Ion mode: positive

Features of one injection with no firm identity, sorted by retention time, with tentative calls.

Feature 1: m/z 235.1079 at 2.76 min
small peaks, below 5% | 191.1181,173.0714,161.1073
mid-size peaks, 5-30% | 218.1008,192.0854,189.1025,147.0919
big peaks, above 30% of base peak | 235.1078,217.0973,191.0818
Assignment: Tentatively 4-(2-hydroxyethyl)-6,7-dimethyl-1H-quinoxaline-2,3-dione, Cc1cc2[nH]c(=O)c(=O)n(CCO)c2cc1C (C12H14N2O3, [M+H]+). Confidence 0.55.
Candidates for C12H14N2O3 [M+H]+, with the chance of each: 4-(2-hydroxyethyl)-6,7-dimethyl-1H-quinoxaline-2,3-dione, Cc1cc2[nH]c(=O)c(=O)n(CCO)c2cc1C: 0.55; none of these: 0.45
Assigned peaks: 147.0919 C9H11N2+ (C3H4O3 lost); 161.1073 C10H13N2+ (C2H2O3 lost); 173.0714 C10H9N2O+ (C2H6O2 lost); 189.1025 C11H13N2O+ (CH2O2 lost); 191.0818 C10H11N2O2+ (C2H4O lost); 217.0973 C12H13N2O2+ (H2O lost); 235.1078 C12H15N2O3+ precursor

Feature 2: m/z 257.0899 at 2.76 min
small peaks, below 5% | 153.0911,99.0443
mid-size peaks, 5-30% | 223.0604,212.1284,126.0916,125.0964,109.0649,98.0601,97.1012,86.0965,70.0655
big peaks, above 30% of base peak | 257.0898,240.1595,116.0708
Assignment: Best ion formula, uncertain: C12H14N2NaO3+. Another ion of the same compound would help confirm this. Confidence 0.87.
Assigned peaks: 70.0655 C4H8N+ (C8H6NNaO3 lost); 98.0601 C5H8NO+ (C7H6NNaO2 lost); 99.0443 C5H7O2+ (C7H7N2NaO lost); 109.0649 C7H9O+ (C5H5N2NaO2 lost); 116.0708 C5H10NO2+ (C7H4NNaO lost); 125.0964 C8H13O+ (C4HN2NaO2 lost); 126.0916 C7H12NO+ (C5H2NNaO2 lost); 153.0911 C9H13O2+ (C3HN2NaO lost); 257.0898 C12H14N2NaO3+ precursor

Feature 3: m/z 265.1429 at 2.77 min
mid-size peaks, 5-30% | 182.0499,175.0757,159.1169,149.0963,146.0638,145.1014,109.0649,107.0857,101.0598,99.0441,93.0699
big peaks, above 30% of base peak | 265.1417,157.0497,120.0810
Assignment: Small ions: 159.1169 C12H15+, 149.0963 C10H13O+, 145.1014 C11H13+, 120.0810 C8H10N+, 109.0649 C7H9O+, 107.0857 C8H11+, 101.0598 C5H9O2+, 99.0441 C5H7O2+, 93.0699 C7H9+.

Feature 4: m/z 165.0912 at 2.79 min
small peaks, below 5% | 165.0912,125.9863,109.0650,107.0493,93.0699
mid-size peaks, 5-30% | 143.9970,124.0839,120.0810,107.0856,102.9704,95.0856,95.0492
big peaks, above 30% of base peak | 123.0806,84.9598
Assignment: Precursor loses C2H2O to 123.0806. Small ions: 123.0806 C8H11O+, 120.0810 C8H10N+, 107.0856 C8H11+, 95.0856 C7H11+, 95.0492 C6H7O+.

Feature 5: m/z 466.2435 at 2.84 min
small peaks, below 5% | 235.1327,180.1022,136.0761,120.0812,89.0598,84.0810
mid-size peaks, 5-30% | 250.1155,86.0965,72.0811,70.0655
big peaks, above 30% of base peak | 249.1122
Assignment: Best ion formula, uncertain: C24H36NO8+. Confidence 0.83.
Assigned peaks: 249.1122 C14H17O4+

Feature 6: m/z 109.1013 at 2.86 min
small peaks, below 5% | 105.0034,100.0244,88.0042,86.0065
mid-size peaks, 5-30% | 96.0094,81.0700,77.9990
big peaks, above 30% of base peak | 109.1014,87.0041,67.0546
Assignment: The ion is C8H13+. A better scan would help confirm this. Much of the strong signal is not assigned to this ion.

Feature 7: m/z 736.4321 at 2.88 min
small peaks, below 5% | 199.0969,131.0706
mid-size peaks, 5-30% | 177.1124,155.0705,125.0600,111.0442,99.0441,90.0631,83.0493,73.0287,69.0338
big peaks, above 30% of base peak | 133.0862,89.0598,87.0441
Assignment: C32H66NO17+; most likely C32H62O17 as [M+NH4]+. No structure assigned. Confidence 0.88.
Candidates for C32H62O17 [M+NH4]+, with the chance of each: OCCOCCOCCOCCOCCOCCOCCOC1COC2C(OCCOCCOCCOCCOCCOCCO)COC12 (in silico): 0.12; none of these: 0.88
Assigned peaks: 69.0338 C4H5O+; 73.0287 C3H5O2+; 83.0493 C5H7O+; 87.0441 C4H7O2+; 89.0598 C4H9O2+; 99.0441 C5H7O2+; 111.0442 C6H7O2+; 125.0600 C7H9O2+; 131.0706 C6H11O3+; 133.0862 C6H13O3+; 155.0705 C8H11O3+; 177.1124 C8H17O4+; 199.0969 C10H15O4+

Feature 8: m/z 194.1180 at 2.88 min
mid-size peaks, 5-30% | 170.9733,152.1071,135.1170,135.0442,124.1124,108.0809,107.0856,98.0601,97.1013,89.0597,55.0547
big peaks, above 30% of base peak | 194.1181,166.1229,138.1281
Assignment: Best ion formula, uncertain: C11H16NO2+. A better scan would help confirm this. Confidence 0.88.
Assigned peaks: 55.0547 C4H7+ (C7H9NO2 lost); 97.1013 C7H13+ (C4H3NO2 lost); 98.0601 C5H8NO+ (C6H8O lost); 107.0856 C8H11+ (C3H5NO2 lost); 108.0809 C7H10N+ (C4H6O2 lost); 124.1124 C8H14N+ (C3H2O2 lost); 135.0442 C8H7O2+ (C3H9N lost); 135.1170 C10H15+ (CHNO2 lost); 138.1281 C9H16N+ (C2O2 lost); 152.1071 C9H14NO+ (C2H2O lost); 166.1229 C10H16NO+ (CO lost); 194.1181 C11H16NO2+ precursor

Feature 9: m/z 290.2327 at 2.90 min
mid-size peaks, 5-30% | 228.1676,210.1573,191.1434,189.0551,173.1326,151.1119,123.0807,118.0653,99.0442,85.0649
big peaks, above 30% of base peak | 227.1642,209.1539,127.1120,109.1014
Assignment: C15H32NO4+; most likely C15H28O4 as [M+NH4]+. No structure assigned. Confidence 0.84.
Assigned peaks: 85.0649 C5H9O+; 99.0442 C5H7O2+ (C10H25NO2 lost); 109.1014 C8H13+ (C7H19NO4 lost); 123.0807 C8H11O+ (C7H21NO3 lost); 127.1120 C8H15O+ (C7H17NO3 lost); 151.1119 C10H15O+ (C5H17NO3 lost); 173.1326 C13H17+ (C2H15NO4 lost); 191.1434 C13H19O+ (C2H13NO3 lost); 209.1539 C13H21O2+ (C2H11NO2 lost); 227.1642 C13H23O3+ (C2H9NO lost)

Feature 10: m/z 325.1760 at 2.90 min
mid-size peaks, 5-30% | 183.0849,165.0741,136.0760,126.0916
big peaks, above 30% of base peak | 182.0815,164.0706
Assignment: Best ion formula, uncertain: C16H25N2O5+. Another ion of the same compound would help confirm this. Confidence 0.81.
Assigned peaks: 126.0916 C7H12NO+ (C9H13NO4 lost); 136.0760 C8H10NO+ (C8H15NO4 lost); 164.0706 C9H10NO2+ (C7H15NO3 lost); 182.0815 C9H12NO3+ (C7H13NO2 lost)

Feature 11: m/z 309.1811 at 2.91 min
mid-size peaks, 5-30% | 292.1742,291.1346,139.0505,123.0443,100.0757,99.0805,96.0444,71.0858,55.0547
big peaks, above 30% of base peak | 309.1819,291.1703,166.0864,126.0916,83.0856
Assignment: The ion is C16H25N2O4+. A better scan would help confirm this. Confidence 0.92.
Assigned peaks: 55.0547 C4H7+; 71.0858 C5H11+; 83.0856 C6H11+; 96.0444 C5H6NO+; 99.0805 C6H11O+; 100.0757 C5H10NO+; 123.0443 C7H7O2+ (C9H18N2O2 lost); 126.0916 C7H12NO+ (C9H13NO3 lost); 139.0505 C6H7N2O2+ (C10H18O2 lost); 166.0864 C9H12NO2+ (C7H13NO2 lost); 291.1703 C16H23N2O3+ (H2O lost); 309.1819 C16H25N2O4+ precursor

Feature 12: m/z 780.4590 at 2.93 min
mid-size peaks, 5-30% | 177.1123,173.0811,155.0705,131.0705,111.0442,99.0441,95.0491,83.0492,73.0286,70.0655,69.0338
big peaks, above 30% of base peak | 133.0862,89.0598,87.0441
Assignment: Small ions: 155.0705 C8H11O3+, 133.0862 C6H13O3+, 131.0705 C6H11O3+, 111.0442 C6H7O2+, 99.0441 C5H7O2+, 95.0491 C6H7O+, 89.0598 C4H9O2+, 87.0441 C4H7O2+, 83.0492 C5H7O+, 73.0286 C3H5O2+, 70.0655 C4H8N+, 69.0338 C4H5O+.

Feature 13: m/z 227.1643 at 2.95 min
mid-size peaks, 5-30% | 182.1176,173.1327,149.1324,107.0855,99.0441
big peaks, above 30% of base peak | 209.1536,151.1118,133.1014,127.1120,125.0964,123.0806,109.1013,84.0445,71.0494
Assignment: C13H23O3+; most likely C13H22O3 as [M+H]+. No structure assigned. Confidence 0.81.
Assigned peaks: 71.0494 C4H7O+ (C9H16O2 lost); 99.0441 C5H7O2+ (C8H16O lost); 107.0855 C8H11+ (C5H12O3 lost); 109.1013 C8H13+ (C5H10O3 lost); 123.0806 C8H11O+ (C5H12O2 lost); 125.0964 C8H13O+ (C5H10O2 lost); 127.1120 C8H15O+ (C5H8O2 lost); 133.1014 C10H13+ (C3H10O3 lost); 149.1324 C11H17+ (C2H6O3 lost); 151.1118 C10H15O+ (C3H8O2 lost); 173.1327 C13H17+ (3 H2O lost); 209.1536 C13H21O2+ (H2O lost)

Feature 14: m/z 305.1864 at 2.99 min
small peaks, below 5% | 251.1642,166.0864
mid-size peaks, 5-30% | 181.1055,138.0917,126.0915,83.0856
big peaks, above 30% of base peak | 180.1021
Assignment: The ion is C17H25N2O3+. A better scan would help confirm this. Confidence 0.91.
Assigned peaks: 83.0856 C6H11+; 126.0915 C7H12NO+ (C10H13NO2 lost); 138.0917 C8H12NO+ (C9H13NO2 lost); 180.1021 C10H14NO2+ (C7H11NO lost)

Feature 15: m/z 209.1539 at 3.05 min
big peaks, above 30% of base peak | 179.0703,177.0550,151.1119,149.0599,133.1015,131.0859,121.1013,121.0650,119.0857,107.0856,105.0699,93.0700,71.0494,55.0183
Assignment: C13H21O2+; most likely C13H20O2 as [M+H]+. No structure assigned. Confidence 0.89.
Assigned peaks: 55.0183 C3H3O+ (C10H18O lost); 71.0494 C4H7O+ (C9H14O lost); 93.0700 C7H9+ (C6H12O2 lost); 105.0699 C8H9+ (C5H12O2 lost); 107.0856 C8H11+ (C5H10O2 lost); 119.0857 C9H11+ (C4H10O2 lost); 121.0650 C8H9O+ (C5H12O lost); 121.1013 C9H13+ (C4H8O2 lost); 131.0859 C10H11+ (C3H10O2 lost); 133.1015 C10H13+ (C3H8O2 lost); 151.1119 C10H15O+ (C3H6O lost)
